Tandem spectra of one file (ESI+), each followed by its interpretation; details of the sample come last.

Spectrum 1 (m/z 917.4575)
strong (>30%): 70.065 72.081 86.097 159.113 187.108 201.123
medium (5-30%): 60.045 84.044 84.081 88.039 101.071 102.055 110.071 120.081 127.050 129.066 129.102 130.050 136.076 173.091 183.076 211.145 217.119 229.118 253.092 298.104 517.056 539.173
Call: Small ions: 159.113 C7H15N2O2+, 110.071 C5H8N3+, 88.039 C3H6NO2+, 86.097 C5H12N+, 84.081 C5H10N+, 84.044 C4H6NO+, 72.081 C4H10N+, 70.065 C4H8N+. Possible markers: 110.071 (histidine immonium), 86.097 (leucine or isoleucine immonium), 84.081 (lysine or pipecolate immonium). Observed at 181 s.

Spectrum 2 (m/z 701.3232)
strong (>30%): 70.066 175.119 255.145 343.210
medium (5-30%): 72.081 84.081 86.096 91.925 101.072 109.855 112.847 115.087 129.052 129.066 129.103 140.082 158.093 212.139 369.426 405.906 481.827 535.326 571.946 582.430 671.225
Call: Fragments: 175.119 C6H15N4O2+, 140.082 C6H10N3O+, 86.096 C5H12N+, 70.066 C4H8N+. Tentative composition C27H45N10O12+. Observed at 117 s.
Ranked candidates for C27H44N10O12 [M+H]+: CC(N)C(=O)NCC(=O)NC(CC(=O)O)C(=O)NC(CC(=O)O)C(=O)NC(C)C(=O)N1CCCC1C(=O)NC(CCCN=C(N)N)C(=O)O 0.21; other 0.79

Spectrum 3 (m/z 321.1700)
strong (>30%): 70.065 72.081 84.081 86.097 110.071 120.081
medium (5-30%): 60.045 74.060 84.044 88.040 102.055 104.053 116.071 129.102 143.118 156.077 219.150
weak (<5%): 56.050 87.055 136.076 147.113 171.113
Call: Small ions: 120.081 C8H10N+, 110.071 C5H8N3+, 86.097 C5H12N+, 84.081 C5H10N+, 84.044 C4H6NO+, 72.081 C4H10N+, 70.065 C4H8N+, 60.045 C2H6NO+. Possible markers: 120.081 (phenylalanine immonium), 110.071 (histidine immonium), 86.097 (leucine or isoleucine immonium). Observed at 60 s.

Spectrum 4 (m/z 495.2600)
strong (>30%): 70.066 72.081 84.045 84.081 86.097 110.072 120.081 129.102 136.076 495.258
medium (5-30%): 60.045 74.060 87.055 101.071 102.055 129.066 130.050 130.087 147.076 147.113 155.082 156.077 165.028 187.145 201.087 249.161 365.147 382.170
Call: Small ions: 136.076 C8H10NO+, 120.081 C8H10N+, 110.072 C5H8N3+, 86.097 C5H12N+, 84.081 C5H10N+, 84.045 C4H6NO+, 72.081 C4H10N+, 70.066 C4H8N+. Possible markers: 136.076 (tyrosine immonium), 120.081 (phenylalanine immonium), 110.072 (histidine immonium). Candidate ion formulas, none certain: C27H35N4O5+ (93% of fragment height). Observed at 114 s.

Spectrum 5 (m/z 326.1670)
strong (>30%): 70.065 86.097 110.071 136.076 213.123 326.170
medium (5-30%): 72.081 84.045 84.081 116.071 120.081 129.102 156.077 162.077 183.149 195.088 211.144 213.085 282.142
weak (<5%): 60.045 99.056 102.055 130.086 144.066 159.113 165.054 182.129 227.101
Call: Fragments: 213.123 C10H17N2O3+, 136.076 C8H10NO+, 110.071 C5H8N3+, 86.097 C5H12N+, 84.081 C5H10N+, 70.065 C4H8N+. Ion C13H25N3NaO5+, likely [M+Na]+ of C13H25N3O5; structure open. Observed at 46 s.

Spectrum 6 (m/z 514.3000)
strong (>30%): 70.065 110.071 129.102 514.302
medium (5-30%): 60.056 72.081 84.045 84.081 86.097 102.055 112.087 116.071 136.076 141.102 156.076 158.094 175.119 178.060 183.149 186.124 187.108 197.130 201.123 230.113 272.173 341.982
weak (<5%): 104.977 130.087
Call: Small ions: 136.076 C8H10NO+, 112.087 C5H10N3+, 110.071 C5H8N3+, 86.097 C5H12N+, 84.081 C5H10N+, 84.045 C4H6NO+, 72.081 C4H10N+, 70.065 C4H8N+. Possible markers: 110.071 (histidine immonium), 86.097 (leucine or isoleucine immonium), 84.081 (lysine or pipecolate immonium). Observed at 49 s.

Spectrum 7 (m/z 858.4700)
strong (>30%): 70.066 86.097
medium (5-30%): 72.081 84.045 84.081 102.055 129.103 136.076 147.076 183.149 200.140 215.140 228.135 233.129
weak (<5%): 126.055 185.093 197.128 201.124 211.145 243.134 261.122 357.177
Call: Small ions: 147.076 C5H11N2O3+, 136.076 C8H10NO+, 102.055 C4H8NO2+, 86.097 C5H12N+, 84.081 C5H10N+, 84.045 C4H6NO+, 72.081 C4H10N+, 70.066 C4H8N+. Possible markers: 136.076 (tyrosine immonium), 86.097 (leucine or isoleucine immonium), 70.066 (proline immonium). Observed at 190 s.

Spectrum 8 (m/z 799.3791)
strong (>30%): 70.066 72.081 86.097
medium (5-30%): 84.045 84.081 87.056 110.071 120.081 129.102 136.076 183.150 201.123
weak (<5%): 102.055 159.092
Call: Small ions: 136.076 C8H10NO+, 120.081 C8H10N+, 110.071 C5H8N3+, 86.097 C5H12N+, 84.081 C5H10N+, 84.045 C4H6NO+, 72.081 C4H10N+, 70.066 C4H8N+. Possible markers: 120.081 (phenylalanine immonium), 110.071 (histidine immonium), 86.097 (leucine or isoleucine immonium). Observed at 209 s.

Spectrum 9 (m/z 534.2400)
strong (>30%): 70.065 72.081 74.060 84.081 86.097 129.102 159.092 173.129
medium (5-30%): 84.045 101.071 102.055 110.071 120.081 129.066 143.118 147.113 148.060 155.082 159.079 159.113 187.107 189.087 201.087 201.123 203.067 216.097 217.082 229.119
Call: Main product ions: 159.092 C10H11N2+, 86.097 C5H12N+, 72.081 C4H10N+, 70.065 C4H8N+. Tentative composition C21H36N5O11+. Observed at 53 s.

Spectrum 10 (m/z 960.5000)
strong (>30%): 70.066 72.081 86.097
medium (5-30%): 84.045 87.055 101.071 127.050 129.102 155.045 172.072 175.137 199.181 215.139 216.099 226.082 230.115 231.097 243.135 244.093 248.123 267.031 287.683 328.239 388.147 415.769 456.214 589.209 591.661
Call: Small ions: 172.072 C6H10N3O3+, 155.045 C6H7N2O3+, 101.071 C4H9N2O+, 87.055 C3H7N2O+, 86.097 C5H12N+, 84.045 C4H6NO+, 72.081 C4H10N+, 70.066 C4H8N+. Possible markers: 86.097 (leucine or isoleucine immonium), 84.045 (glutamate or glutamine fragment), 70.066 (proline immonium). Observed at 163 s.

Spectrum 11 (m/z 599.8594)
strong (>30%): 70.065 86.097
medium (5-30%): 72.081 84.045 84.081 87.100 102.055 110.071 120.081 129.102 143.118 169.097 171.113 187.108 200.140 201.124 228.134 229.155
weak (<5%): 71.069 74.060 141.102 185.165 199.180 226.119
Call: Small ions: 143.118 C7H15N2O+, 120.081 C8H10N+, 110.071 C5H8N3+, 86.097 C5H12N+, 84.081 C5H10N+, 84.045 C4H6NO+, 72.081 C4H10N+, 70.065 C4H8N+. Possible markers: 120.081 (phenylalanine immonium), 86.097 (leucine or isoleucine immonium), 84.081 (lysine or pipecolate immonium). Observed at 176 s.

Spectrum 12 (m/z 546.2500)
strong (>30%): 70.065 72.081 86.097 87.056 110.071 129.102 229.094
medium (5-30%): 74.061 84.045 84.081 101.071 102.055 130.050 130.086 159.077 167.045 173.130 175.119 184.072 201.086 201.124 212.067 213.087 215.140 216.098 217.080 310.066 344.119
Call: Small ions: 110.071 C5H8N3+, 102.055 C4H8NO2+, 87.056 C3H7N2O+, 86.097 C5H12N+, 84.081 C5H10N+, 84.045 C4H6NO+, 72.081 C4H10N+, 70.065 C4H8N+. Possible markers: 110.071 (histidine immonium), 84.081 (lysine or pipecolate immonium), 70.065 (proline immonium). Candidate ion formulas, none certain: C20H40N3O14+ (94% of fragment height). Observed at 57 s.

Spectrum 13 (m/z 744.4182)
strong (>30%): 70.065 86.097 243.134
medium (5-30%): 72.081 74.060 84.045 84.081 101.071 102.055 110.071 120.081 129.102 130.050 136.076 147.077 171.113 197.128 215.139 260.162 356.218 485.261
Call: Small ions: 147.077 C5H11N2O3+, 110.071 C5H8N3+, 102.055 C4H8NO2+, 86.097 C5H12N+, 84.081 C5H10N+, 84.045 C4H6NO+, 72.081 C4H10N+, 70.065 C4H8N+. Possible markers: 110.071 (histidine immonium), 86.097 (leucine or isoleucine immonium), 84.081 (lysine or pipecolate immonium). Candidate ion formulas, none certain: C38H58N5O10+ (100% of fragment height). Observed at 186 s.

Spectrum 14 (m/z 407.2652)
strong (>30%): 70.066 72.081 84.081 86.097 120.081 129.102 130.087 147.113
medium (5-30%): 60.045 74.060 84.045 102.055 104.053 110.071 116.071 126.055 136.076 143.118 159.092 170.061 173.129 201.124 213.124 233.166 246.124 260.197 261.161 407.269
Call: Assigned ions: 147.113 C6H15N2O2+, 130.087 C6H12NO2+, 120.081 C8H10N+, 86.097 C5H12N+, 84.081 C5H10N+, 70.066 C4H8N+. Tentatively FIK, CCC(C)C(NC(=O)C(N)Cc1ccccc1)C(=O)NC(CCCCN)C(=O)O or a related isomer (C21H34N4O4, [M+H]+). Observed at 46 s.
Ranked candidates for C21H34N4O4 [M+H]+: phenylalanylleucyllysine, CC(C)CC(NC(=O)C(N)Cc1ccccc1)C(=O)NC(CCCCN)C(=O)O 0.19; FIK, CCC(C)C(NC(=O)C(N)Cc1ccccc1)C(=O)NC(CCCCN)C(=O)O 0.13; leucylphenylalanyllysine, CC(C)CC(N)C(=O)NC(Cc1ccccc1)C(=O)NC(CCCCN)C(=O)O 0.03; other 0.65

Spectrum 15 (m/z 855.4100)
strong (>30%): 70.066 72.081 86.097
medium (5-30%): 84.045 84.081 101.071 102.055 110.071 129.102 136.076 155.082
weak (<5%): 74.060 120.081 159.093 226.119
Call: Small ions: 110.071 C5H8N3+, 102.055 C4H8NO2+, 101.071 C4H9N2O+, 86.097 C5H12N+, 84.081 C5H10N+, 84.045 C4H6NO+, 72.081 C4H10N+, 70.066 C4H8N+. Possible markers: 110.071 (histidine immonium), 86.097 (leucine or isoleucine immonium), 84.081 (lysine or pipecolate immonium). Observed at 214 s.

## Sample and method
Organism: Mus musculus
Instrument: Q Exactive
Preparation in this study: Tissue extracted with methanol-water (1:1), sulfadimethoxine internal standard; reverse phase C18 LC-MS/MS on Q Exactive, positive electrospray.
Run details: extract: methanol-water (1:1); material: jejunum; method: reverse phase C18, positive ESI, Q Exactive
Title: ABX 3D Mouse Plates 1-16
